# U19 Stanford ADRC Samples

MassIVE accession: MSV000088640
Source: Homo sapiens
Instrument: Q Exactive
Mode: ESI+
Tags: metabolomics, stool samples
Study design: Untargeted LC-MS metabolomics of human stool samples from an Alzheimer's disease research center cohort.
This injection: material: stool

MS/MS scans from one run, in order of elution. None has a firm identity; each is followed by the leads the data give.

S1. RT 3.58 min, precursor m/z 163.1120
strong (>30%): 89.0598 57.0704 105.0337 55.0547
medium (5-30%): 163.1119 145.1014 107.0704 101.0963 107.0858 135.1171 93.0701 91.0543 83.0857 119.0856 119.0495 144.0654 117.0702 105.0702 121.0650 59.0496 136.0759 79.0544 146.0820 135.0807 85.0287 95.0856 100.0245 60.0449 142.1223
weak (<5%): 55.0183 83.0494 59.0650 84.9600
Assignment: The ion is C11H15O+.
Assigned peaks: m/z 55.0183 C3H3O+ | m/z 55.0547 C4H7+ | m/z 57.0704 C4H9+ | m/z 59.0496 C3H7O+ | m/z 79.0544 C6H7+ loss of C5H8O | m/z 83.0494 C5H7O+ loss of C6H8 | m/z 83.0857 C6H11+ loss of C5H4O | m/z 91.0543 C7H7+ loss of C4H8O | m/z 93.0701 C7H9+ loss of C4H6O | m/z 95.0856 C7H11+ loss of C4H4O | m/z 105.0337 C7H5O+ loss of C4H10 | m/z 105.0702 C8H9+ loss of C3H6O | m/z 107.0858 C8H11+ loss of C3H4O | m/z 117.0702 C9H9+ loss of C2H6O | m/z 119.0495 C8H7O+ loss of C3H8 | m/z 119.0856 C9H11+ loss of C2H4O | m/z 121.0650 C8H9O+ loss of C3H6 | m/z 135.0807 C9H11O+ loss of C2H4 | m/z 135.1171 C10H15+ loss of CO | m/z 145.1014 C11H13+ loss of H2O | m/z 163.1119 precursor

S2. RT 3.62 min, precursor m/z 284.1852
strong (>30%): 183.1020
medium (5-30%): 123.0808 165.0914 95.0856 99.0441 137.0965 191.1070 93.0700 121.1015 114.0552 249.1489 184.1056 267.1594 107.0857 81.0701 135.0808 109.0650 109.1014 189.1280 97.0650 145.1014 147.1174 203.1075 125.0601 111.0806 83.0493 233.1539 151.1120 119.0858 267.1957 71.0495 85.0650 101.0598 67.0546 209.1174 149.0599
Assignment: Likely formula C15H22O4 ([M+NH4]+, ion C15H26NO4+).
Assigned peaks: m/z 67.0546 C5H7+ | m/z 71.0495 C4H7O+ | m/z 81.0701 C6H9+ | m/z 83.0493 C5H7O+ | m/z 85.0650 C5H9O+ | m/z 93.0700 C7H9+ | m/z 95.0856 C7H11+ | m/z 97.0650 C6H9O+ | m/z 99.0441 C5H7O2+ | m/z 101.0598 C5H9O2+ | m/z 107.0857 C8H11+ | m/z 109.0650 C7H9O+ | m/z 109.1014 C8H13+ | m/z 111.0806 C7H11O+ | m/z 119.0858 C9H11+ | m/z 121.1015 C9H13+ | m/z 123.0808 C8H11O+ | m/z 125.0601 C7H9O2+ | m/z 135.0808 C9H11O+ | m/z 137.0965 C9H13O+ | m/z 145.1014 C11H13+ | m/z 147.1174 C11H15+ | m/z 149.0599 C9H9O2+ | m/z 151.1120 C10H15O+ | m/z 165.0914 C10H13O2+ | m/z 183.1020 C10H15O3+ | m/z 189.1280 C13H17O+ loss of C2H9NO3 | m/z 191.1070 C12H15O2+ loss of C3H11NO2 | m/z 203.1075 C13H15O2+ loss of C2H11NO2 | m/z 209.1174 C12H17O3+ loss of C3H9NO | m/z 249.1489 C15H21O3+ loss of H2O + NH3 | m/z 267.1594 C15H23O4+ loss of NH3

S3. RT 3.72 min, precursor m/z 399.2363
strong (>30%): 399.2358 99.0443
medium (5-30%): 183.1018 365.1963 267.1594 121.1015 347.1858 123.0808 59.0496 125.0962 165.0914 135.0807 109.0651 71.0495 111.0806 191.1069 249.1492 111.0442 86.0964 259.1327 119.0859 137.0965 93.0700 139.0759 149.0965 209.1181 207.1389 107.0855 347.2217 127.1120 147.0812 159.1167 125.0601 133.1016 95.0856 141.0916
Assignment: Fragments with one fitting formula: 159.1167 C12H15+, 149.0965 C10H13O+, 141.0916 C8H13O2+, 137.0965 C9H13O+, 135.0807 C9H11O+, 133.1016 C10H13+, 127.1120 C8H15O+, 125.0962 C8H13O+, 125.0601 C7H9O2+, 123.0808 C8H11O+, 121.1015 C9H13+, 119.0859 C9H11+, 111.0806 C7H11O+, 111.0442 C6H7O2+, 109.0651 C7H9O+, 107.0855 C8H11+, 99.0443 C5H7O2+, 95.0856 C7H11+, 93.0700 C7H9+, 86.0964 C5H12N+, 71.0495 C4H7O+, 59.0496 C3H7O+. Commonly read as 86.0964 (leucine or isoleucine immonium), though other structures fit.

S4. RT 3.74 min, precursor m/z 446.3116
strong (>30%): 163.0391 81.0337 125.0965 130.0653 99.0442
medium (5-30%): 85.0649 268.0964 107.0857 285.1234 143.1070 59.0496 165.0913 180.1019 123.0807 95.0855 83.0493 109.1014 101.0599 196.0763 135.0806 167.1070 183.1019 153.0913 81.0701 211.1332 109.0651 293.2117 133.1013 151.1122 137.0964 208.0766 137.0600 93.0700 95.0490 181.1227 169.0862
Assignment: Tentative composition C23H44NO7+.
Assigned peaks: m/z 59.0496 C3H7O+ | m/z 81.0337 C5H5O+ | m/z 81.0701 C6H9+ | m/z 83.0493 C5H7O+ | m/z 85.0649 C5H9O+ | m/z 93.0700 C7H9+ | m/z 95.0490 C6H7O+ | m/z 95.0855 C7H11+ | m/z 99.0442 C5H7O2+ | m/z 101.0599 C5H9O2+ | m/z 107.0857 C8H11+ | m/z 109.0651 C7H9O+ | m/z 109.1014 C8H13+ | m/z 123.0807 C8H11O+ | m/z 125.0965 C8H13O+ | m/z 130.0653 C9H8N+ | m/z 133.1013 C10H13+ | m/z 135.0806 C9H11O+ | m/z 137.0600 C8H9O2+ | m/z 137.0964 C9H13O+ | m/z 143.1070 C8H15O2+ | m/z 151.1122 C10H15O+ | m/z 153.0913 C9H13O2+ | m/z 163.0391 C9H7O3+ | m/z 165.0913 C10H13O2+ | m/z 167.1070 C10H15O2+ | m/z 169.0862 C9H13O3+ | m/z 180.1019 C10H14NO2+ | m/z 181.1227 C11H17O2+ | m/z 183.1019 C10H15O3+ | m/z 196.0763 C13H10NO+ | m/z 211.1332 C12H19O3+

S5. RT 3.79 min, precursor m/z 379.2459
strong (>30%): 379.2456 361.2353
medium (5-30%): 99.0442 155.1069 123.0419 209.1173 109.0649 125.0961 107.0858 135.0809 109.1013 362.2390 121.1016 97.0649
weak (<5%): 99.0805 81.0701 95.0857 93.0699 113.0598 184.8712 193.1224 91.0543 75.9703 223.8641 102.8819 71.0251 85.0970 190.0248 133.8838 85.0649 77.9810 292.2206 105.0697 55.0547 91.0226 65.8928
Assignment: Tentative composition C20H36NaO5+.
Assigned peaks: m/z 55.0547 C4H7+ | m/z 81.0701 C6H9+ | m/z 85.0649 C5H9O+ | m/z 91.0543 C7H7+ | m/z 93.0699 C7H9+ | m/z 95.0857 C7H11+ | m/z 97.0649 C6H9O+ | m/z 99.0442 C5H7O2+ | m/z 99.0805 C6H11O+ | m/z 105.0697 C8H9+ | m/z 107.0858 C8H11+ | m/z 109.0649 C7H9O+ | m/z 109.1013 C8H13+ | m/z 113.0598 C6H9O2+ | m/z 121.1016 C9H13+ | m/z 123.0419 C5H8NaO2+ | m/z 125.0961 C8H13O+ | m/z 135.0809 C9H11O+ | m/z 155.1069 C9H15O2+ | m/z 193.1224 C12H17O2+ | m/z 209.1173 C12H17O3+ | m/z 361.2353 C20H34NaO4+ loss of H2O | m/z 379.2456 precursor
Structure candidates for C20H36O5 [M+Na]+, most likely first: PGF1alpha (LMFA03010137), CCCCCC(O)C=CC1C(O)CC(O)C1CCCCCCC(=O)O 0.25 | not listed 0.75

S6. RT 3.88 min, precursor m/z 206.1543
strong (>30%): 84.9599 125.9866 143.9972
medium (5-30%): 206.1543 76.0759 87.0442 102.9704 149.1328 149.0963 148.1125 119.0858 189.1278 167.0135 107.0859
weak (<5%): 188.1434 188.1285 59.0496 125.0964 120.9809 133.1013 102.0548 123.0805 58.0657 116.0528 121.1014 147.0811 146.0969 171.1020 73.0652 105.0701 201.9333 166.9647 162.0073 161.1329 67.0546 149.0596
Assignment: Tentative composition C13H20NO+. This ion alone may not settle the call. Much of the strong signal is not assigned to this ion.

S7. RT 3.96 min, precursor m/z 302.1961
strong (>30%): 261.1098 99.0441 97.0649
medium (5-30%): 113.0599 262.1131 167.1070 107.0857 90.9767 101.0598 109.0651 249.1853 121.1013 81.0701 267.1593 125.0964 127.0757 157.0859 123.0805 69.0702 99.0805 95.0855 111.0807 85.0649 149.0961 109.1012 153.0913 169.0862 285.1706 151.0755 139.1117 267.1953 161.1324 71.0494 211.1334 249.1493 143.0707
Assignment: Likely formula C15H24O5 ([M+NH4]+, ion C15H28NO5+).
Assigned peaks: m/z 69.0702 C5H9+ | m/z 71.0494 C4H7O+ | m/z 81.0701 C6H9+ | m/z 85.0649 C5H9O+ | m/z 95.0855 C7H11+ | m/z 97.0649 C6H9O+ | m/z 99.0441 C5H7O2+ | m/z 99.0805 C6H11O+ | m/z 101.0598 C5H9O2+ | m/z 107.0857 C8H11+ | m/z 109.0651 C7H9O+ | m/z 109.1012 C8H13+ | m/z 111.0807 C7H11O+ | m/z 113.0599 C6H9O2+ | m/z 121.1013 C9H13+ | m/z 123.0805 C8H11O+ | m/z 125.0964 C8H13O+ | m/z 127.0757 C7H11O2+ | m/z 139.1117 C9H15O+ | m/z 143.0707 C7H11O3+ | m/z 149.0961 C10H13O+ | m/z 151.0755 C9H11O2+ | m/z 153.0913 C9H13O2+ | m/z 157.0859 C8H13O3+ | m/z 161.1324 C12H17+ | m/z 167.1070 C10H15O2+ | m/z 169.0862 C9H13O3+ | m/z 211.1334 C12H19O3+ loss of C3H9NO2 | m/z 249.1493 C15H21O3+ loss of 2 H2O + NH3 | m/z 267.1593 C15H23O4+ loss of H2O + NH3 | m/z 285.1706 C15H25O5+ loss of NH3

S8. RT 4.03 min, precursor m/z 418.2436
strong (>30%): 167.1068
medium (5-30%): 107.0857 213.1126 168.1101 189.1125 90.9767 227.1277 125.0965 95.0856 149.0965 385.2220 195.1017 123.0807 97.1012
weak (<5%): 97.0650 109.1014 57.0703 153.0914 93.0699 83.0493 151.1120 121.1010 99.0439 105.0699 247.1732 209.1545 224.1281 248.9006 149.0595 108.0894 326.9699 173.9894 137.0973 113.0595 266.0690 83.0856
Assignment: Likely formula C20H32O8 ([M+NH4]+, ion C20H36NO8+).
Assigned peaks: m/z 95.0856 C7H11+ | m/z 97.0650 C6H9O+ | m/z 97.1012 C7H13+ | m/z 107.0857 C8H11+ | m/z 109.1014 C8H13+ | m/z 123.0807 C8H11O+ | m/z 125.0965 C8H13O+ | m/z 149.0965 C10H13O+ | m/z 167.1068 C10H15O2+ | m/z 189.1125 C9H17O4+ | m/z 195.1017 C11H15O3+ | m/z 213.1126 C11H17O4+ | m/z 227.1277 C12H19O4+

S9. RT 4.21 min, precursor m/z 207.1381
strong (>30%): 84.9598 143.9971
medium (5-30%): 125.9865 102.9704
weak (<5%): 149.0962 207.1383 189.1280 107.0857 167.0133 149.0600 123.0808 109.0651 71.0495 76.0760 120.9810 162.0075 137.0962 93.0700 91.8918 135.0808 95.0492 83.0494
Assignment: Tentative composition C13H19O2+. A better scan would help confirm this. Much of the strong signal is not assigned to this ion.

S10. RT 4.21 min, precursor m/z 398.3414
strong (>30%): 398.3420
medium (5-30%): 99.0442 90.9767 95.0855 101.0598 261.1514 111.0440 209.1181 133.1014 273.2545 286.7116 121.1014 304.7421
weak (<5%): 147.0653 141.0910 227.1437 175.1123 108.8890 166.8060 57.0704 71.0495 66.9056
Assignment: Tentative composition C27H44NO+. A better scan would help confirm this.

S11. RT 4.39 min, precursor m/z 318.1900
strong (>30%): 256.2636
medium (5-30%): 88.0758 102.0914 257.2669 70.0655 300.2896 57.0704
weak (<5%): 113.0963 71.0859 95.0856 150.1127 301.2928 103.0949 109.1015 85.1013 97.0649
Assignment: Fragments with one fitting formula: 102.0914 C5H12NO+, 88.0758 C4H10NO+, 70.0655 C4H8N+, 57.0704 C4H9+.

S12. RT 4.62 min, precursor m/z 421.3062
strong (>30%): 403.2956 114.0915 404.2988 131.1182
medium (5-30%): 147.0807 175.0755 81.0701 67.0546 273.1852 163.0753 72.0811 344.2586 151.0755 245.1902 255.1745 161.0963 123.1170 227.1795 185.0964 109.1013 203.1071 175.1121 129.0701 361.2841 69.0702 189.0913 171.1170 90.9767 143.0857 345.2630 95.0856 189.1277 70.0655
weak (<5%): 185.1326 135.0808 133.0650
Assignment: Likely formula C24H40N2O4 ([M+H]+, ion C24H41N2O4+).
Assigned peaks: m/z 67.0546 C5H7+ | m/z 69.0702 C5H9+ | m/z 70.0655 C4H8N+ | m/z 72.0811 C4H10N+ | m/z 81.0701 C6H9+ | m/z 95.0856 C7H11+ | m/z 109.1013 C8H13+ | m/z 114.0915 C6H12NO+ | m/z 123.1170 C9H15+ | m/z 129.0701 C10H9+ | m/z 131.1182 C6H15N2O+ | m/z 133.0650 C9H9O+ | m/z 135.0808 C9H11O+ | m/z 143.0857 C11H11+ | m/z 147.0807 C10H11O+ | m/z 151.0755 C9H11O2+ | m/z 161.0963 C11H13O+ | m/z 163.0753 C10H11O2+ | m/z 171.1170 C13H15+ | m/z 175.0755 C11H11O2+ | m/z 175.1121 C12H15O+ | m/z 185.0964 C13H13O+ | m/z 185.1326 C14H17+ | m/z 189.0913 C12H13O2+ | m/z 189.1277 C13H17O+ | m/z 203.1071 C13H15O2+ | m/z 227.1795 C17H23+ | m/z 245.1902 C17H25O+ | m/z 273.1852 C18H25O2+ | m/z 344.2586 C22H34NO2+ loss of C2H7NO2 | m/z 361.2841 C22H37N2O2+ loss of C2H4O2 | m/z 403.2956 C24H39N2O3+ loss of H2O

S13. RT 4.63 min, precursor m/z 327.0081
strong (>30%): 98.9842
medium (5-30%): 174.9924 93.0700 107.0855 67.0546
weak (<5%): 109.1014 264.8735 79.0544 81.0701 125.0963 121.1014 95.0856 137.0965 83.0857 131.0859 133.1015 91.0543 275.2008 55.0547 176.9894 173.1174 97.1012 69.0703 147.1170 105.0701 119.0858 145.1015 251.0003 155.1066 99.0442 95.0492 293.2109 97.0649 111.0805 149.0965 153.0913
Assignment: Likely formula C9H18Cl3O4P ([M+H]+, ion C9H19Cl3O4P+). A better scan would help confirm this.
Assigned peaks: m/z 67.0546 C5H7+ | m/z 93.0700 C7H9+ | m/z 107.0855 C8H11+ | m/z 109.1014 C8H13+

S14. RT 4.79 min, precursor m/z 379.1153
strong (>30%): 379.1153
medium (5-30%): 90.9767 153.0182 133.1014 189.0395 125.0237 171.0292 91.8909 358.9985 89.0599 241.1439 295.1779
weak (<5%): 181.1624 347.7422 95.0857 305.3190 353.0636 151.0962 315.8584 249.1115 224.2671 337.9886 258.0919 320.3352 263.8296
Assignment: Tentative composition C20H20NaO6+. This ion alone may not settle the call.

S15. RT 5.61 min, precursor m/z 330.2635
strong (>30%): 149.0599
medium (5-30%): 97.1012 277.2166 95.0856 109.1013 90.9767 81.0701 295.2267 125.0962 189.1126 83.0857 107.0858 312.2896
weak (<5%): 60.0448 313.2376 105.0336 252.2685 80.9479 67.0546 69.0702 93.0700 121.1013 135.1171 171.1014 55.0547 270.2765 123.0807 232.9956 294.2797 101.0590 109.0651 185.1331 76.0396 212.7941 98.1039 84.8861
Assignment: Likely formula C18H32O4 ([M+NH4]+, ion C18H36NO4+).
Assigned peaks: m/z 81.0701 C6H9+ | m/z 83.0857 C6H11+ | m/z 95.0856 C7H11+ | m/z 97.1012 C7H13+ | m/z 105.0336 C7H5O+ | m/z 107.0858 C8H11+ | m/z 109.1013 C8H13+ | m/z 125.0962 C8H13O+ | m/z 149.0599 C9H9O2+ | m/z 189.1126 C9H17O4+ | m/z 252.2685 C17H34N+ loss of CH2O4 | m/z 277.2166 C18H29O2+ loss of 2 H2O + NH3 | m/z 295.2267 C18H31O3+ loss of H2O + NH3 | m/z 313.2376 C18H33O4+ loss of NH3

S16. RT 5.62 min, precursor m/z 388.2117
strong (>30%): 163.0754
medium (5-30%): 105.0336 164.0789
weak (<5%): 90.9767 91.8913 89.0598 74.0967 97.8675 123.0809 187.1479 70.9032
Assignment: Tentative composition C22H30NO5+.
Assigned peaks: m/z 105.0336 C7H5O+ | m/z 163.0754 C10H11O2+
